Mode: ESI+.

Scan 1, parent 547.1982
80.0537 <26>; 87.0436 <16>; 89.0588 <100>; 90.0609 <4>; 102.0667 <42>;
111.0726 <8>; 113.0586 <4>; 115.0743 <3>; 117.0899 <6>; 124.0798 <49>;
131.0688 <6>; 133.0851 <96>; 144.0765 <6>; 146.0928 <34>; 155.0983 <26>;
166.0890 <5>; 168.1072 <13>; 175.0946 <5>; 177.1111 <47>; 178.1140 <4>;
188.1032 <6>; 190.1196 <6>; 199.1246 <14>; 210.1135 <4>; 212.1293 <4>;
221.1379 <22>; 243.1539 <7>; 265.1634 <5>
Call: Small ions: 89.0588 C4H9O2+, 87.0436 C4H7O2+. No formula scored well. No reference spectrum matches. It comes off at 4.5 min.

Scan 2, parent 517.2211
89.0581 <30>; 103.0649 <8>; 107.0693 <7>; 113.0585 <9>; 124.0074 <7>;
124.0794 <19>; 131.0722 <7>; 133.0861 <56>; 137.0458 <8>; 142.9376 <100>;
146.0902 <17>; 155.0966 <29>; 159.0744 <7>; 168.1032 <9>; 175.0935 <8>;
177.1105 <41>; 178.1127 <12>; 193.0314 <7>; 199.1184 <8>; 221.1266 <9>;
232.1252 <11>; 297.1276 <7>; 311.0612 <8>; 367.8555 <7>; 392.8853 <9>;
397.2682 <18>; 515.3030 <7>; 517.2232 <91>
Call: Small ions: 133.0861 C6H13O3+, 107.0693 C4H11O3+. No formula scored well. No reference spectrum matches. It comes off at 4.6 min.

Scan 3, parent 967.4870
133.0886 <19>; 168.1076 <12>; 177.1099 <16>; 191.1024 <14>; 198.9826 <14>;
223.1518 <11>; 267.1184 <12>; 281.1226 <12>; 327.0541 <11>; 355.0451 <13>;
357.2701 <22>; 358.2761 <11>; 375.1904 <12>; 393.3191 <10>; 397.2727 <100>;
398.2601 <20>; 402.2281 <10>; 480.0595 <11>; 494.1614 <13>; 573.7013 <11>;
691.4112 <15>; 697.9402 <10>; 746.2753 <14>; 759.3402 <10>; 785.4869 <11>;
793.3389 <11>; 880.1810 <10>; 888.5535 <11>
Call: The ion is C48H80NaO14S2+. This scan alone may not settle the call. Estimated probability 0.97. It comes off at 4.6 min.
Possible structures for C24H40O7S [2M+Na]+ (probability): 0.28 CC(CCC(=O)O)C1CCC2C3CCC4CC(OS(=O)(=O)O)CCC4(C)C3CC(O)C12C | 0.05 Ursodeoxycholic acid 3-sulfate, CC(CCC(=O)O)C1CCC2C3C(O)CC4CC(OS(=O)(=O)O)CCC4(C)C3CCC12C | 0.67 not listed

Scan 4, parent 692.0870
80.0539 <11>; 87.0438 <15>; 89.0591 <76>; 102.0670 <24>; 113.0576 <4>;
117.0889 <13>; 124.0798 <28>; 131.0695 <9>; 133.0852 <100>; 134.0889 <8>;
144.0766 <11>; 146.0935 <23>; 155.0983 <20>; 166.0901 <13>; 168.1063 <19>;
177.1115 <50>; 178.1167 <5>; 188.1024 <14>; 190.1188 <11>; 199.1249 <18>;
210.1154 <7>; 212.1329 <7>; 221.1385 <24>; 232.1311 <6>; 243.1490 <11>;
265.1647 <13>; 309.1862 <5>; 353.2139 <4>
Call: Small ions: 89.0591 C4H9O2+, 87.0438 C4H7O2+. No formula scored well. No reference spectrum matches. It comes off at 4.6 min.

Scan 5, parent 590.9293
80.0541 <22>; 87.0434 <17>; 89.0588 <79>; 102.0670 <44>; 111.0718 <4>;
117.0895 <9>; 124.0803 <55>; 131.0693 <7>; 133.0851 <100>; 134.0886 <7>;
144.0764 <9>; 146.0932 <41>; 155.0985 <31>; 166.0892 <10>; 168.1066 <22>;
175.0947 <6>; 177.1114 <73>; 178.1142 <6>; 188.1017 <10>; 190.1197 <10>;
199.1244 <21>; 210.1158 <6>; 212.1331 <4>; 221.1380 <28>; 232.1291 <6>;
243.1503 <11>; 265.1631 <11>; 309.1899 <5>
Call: Small ions: 89.0588 C4H9O2+, 87.0434 C4H7O2+. No formula scored well. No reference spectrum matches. It comes off at 4.6 min.

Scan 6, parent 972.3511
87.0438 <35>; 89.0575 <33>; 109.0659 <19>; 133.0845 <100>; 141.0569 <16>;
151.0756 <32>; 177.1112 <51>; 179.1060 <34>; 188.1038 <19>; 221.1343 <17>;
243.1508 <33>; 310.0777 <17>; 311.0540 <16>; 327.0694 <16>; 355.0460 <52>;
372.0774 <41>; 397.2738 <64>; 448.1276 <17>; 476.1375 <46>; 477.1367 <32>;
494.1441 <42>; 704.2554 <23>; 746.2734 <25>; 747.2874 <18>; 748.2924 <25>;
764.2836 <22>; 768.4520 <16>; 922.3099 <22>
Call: Small ions: 87.0438 C4H7O2+. No formula scored well. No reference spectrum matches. It comes off at 4.6 min.

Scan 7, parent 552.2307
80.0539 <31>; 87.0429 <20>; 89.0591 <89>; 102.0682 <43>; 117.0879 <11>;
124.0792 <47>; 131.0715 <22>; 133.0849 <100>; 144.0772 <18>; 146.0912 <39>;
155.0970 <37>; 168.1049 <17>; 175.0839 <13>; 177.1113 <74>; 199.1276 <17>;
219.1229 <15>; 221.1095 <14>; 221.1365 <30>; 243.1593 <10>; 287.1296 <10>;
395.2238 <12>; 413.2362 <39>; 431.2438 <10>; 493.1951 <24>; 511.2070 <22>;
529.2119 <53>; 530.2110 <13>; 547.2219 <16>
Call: Small ions: 146.0912 C5H12N3O2+, 89.0591 C4H9O2+. No formula scored well. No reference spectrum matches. It comes off at 4.6 min.

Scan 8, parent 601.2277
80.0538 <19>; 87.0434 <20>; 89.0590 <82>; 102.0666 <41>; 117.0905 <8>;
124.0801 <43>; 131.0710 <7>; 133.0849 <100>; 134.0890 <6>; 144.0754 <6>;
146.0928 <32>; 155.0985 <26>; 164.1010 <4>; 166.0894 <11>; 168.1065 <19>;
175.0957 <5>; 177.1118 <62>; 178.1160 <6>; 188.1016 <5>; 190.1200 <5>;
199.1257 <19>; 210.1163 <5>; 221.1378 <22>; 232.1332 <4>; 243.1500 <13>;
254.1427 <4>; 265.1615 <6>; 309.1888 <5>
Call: Small ions: 131.0710 C6H11O3+, 89.0590 C4H9O2+, 87.0434 C4H7O2+. No formula scored well. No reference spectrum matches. It comes off at 4.6 min.

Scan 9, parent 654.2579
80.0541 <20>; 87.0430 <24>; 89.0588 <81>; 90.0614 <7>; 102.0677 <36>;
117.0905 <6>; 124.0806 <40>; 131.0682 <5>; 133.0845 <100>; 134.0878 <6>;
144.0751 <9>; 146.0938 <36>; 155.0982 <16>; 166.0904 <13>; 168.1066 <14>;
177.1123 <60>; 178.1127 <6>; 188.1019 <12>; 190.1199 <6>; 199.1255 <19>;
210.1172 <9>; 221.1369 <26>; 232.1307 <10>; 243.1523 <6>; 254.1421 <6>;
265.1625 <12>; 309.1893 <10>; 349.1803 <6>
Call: Small ions: 89.0588 C4H9O2+, 87.0430 C4H7O2+. No formula scored well. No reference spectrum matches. It comes off at 4.6 min.

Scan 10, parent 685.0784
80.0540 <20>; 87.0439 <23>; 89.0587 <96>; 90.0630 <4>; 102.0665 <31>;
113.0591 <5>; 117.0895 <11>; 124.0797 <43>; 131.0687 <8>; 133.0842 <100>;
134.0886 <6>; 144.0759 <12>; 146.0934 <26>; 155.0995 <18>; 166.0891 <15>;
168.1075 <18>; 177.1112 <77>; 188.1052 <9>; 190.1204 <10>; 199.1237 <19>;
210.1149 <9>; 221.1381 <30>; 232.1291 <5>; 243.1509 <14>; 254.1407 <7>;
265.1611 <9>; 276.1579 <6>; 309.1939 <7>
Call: Small ions: 144.0759 C5H10N3O2+, 89.0587 C4H9O2+, 87.0439 C4H7O2+. No formula scored well. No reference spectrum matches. It comes off at 4.6 min.

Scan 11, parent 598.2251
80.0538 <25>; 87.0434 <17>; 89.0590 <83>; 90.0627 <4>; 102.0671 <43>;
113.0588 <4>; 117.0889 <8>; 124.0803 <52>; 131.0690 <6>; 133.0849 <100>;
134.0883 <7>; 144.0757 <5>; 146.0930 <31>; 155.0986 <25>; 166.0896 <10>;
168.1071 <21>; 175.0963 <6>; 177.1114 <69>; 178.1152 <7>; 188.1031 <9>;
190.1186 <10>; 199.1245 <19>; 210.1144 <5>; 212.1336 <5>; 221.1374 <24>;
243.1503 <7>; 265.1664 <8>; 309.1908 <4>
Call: Small ions: 144.0757 C5H10N3O2+, 89.0590 C4H9O2+, 87.0434 C4H7O2+. No formula scored well. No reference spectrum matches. It comes off at 4.6 min.

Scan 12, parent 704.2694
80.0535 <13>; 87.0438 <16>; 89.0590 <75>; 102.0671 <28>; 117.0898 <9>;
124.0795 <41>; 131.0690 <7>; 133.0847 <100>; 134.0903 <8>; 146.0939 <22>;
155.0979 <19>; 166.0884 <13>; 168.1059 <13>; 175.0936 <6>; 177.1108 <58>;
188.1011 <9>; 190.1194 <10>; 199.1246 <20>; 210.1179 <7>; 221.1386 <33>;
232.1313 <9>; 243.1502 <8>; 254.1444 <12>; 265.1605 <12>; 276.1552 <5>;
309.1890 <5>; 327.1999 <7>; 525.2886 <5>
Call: Small ions: 89.0590 C4H9O2+, 87.0438 C4H7O2+. No formula scored well. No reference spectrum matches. It comes off at 4.6 min.

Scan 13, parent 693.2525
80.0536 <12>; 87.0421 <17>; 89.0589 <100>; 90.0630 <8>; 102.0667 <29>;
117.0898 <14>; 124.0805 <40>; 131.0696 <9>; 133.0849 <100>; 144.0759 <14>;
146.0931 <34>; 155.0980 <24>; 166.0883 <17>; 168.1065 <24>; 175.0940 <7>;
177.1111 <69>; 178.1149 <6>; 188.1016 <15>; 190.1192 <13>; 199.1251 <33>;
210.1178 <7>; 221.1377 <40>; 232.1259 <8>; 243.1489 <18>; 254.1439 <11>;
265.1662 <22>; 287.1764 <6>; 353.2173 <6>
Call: Small ions: 144.0759 C5H10N3O2+, 89.0589 C4H9O2+. No formula scored well. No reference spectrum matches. It comes off at 4.6 min.

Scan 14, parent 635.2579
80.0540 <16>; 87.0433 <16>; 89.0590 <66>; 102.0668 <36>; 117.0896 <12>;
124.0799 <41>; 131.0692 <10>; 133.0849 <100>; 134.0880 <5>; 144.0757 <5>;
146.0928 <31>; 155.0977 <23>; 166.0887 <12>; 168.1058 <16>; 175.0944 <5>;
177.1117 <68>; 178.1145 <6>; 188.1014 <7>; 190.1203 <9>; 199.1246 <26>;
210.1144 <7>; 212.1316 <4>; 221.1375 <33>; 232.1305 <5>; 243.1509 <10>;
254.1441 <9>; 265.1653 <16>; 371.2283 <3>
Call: Small ions: 89.0590 C4H9O2+, 87.0433 C4H7O2+. No formula scored well. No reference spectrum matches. It comes off at 4.6 min.

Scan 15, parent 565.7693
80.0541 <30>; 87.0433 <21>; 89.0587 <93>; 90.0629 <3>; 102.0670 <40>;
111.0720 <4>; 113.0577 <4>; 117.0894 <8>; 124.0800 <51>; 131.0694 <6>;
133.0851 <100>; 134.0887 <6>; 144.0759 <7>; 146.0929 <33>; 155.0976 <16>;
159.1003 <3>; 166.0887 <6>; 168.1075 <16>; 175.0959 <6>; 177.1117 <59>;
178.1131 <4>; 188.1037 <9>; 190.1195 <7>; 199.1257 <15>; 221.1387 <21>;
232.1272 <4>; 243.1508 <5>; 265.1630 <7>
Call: Small ions: 144.0759 C5H10N3O2+, 89.0587 C4H9O2+, 87.0433 C4H7O2+. No formula scored well. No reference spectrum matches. It comes off at 4.6 min.

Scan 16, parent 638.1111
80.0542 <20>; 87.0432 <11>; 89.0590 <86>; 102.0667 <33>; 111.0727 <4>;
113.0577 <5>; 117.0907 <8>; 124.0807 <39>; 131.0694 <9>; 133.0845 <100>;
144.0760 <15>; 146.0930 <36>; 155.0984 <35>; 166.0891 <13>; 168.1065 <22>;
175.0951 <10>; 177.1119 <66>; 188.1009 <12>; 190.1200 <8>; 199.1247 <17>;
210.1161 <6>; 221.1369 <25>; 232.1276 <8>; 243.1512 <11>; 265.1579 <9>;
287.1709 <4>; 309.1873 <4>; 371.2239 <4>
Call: Small ions: 144.0760 C5H10N3O2+, 89.0590 C4H9O2+, 87.0432 C4H7O2+. No formula scored well. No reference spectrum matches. It comes off at 4.6 min.

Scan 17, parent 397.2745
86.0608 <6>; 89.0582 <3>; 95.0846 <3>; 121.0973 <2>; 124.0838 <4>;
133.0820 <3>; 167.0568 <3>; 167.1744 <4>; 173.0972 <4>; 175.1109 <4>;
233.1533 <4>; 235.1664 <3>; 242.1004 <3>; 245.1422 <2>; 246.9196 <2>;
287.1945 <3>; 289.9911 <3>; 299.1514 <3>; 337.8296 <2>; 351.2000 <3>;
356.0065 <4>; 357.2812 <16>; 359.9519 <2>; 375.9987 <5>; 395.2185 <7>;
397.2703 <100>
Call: Best ion formula, uncertain: C26H37O3+. This scan alone may not settle the call. It comes off at 4.6 min.

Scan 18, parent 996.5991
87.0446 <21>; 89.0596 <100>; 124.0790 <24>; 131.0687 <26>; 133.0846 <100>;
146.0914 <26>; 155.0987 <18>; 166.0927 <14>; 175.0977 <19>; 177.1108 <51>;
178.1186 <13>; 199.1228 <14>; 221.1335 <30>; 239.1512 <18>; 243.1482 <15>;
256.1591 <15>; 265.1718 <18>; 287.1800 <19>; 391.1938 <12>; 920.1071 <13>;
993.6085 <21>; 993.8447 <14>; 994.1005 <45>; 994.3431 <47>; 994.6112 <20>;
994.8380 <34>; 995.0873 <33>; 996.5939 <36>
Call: Small ions: 146.0914 C5H12N3O2+, 89.0596 C4H9O2+, 87.0446 C4H7O2+. No formula scored well. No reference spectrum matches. It comes off at 4.6 min.

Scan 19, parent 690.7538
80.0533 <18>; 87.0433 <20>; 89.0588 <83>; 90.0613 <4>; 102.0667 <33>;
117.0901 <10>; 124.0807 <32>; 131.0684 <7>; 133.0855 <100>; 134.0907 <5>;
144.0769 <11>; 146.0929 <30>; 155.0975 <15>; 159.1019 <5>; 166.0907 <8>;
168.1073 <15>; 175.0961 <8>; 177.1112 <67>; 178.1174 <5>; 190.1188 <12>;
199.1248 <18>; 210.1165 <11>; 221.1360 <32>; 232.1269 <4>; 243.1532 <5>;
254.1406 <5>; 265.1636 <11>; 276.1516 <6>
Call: Small ions: 89.0588 C4H9O2+, 87.0433 C4H7O2+. No formula scored well. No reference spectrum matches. It comes off at 4.6 min.

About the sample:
Species: Homo sapiens
Instrument: maXis impact HD
Material: stool (fecal swab)
Extract: 90% ethanol-water
Method: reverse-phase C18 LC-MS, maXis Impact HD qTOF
Study: American Gut Phase 1 - Metabolomics
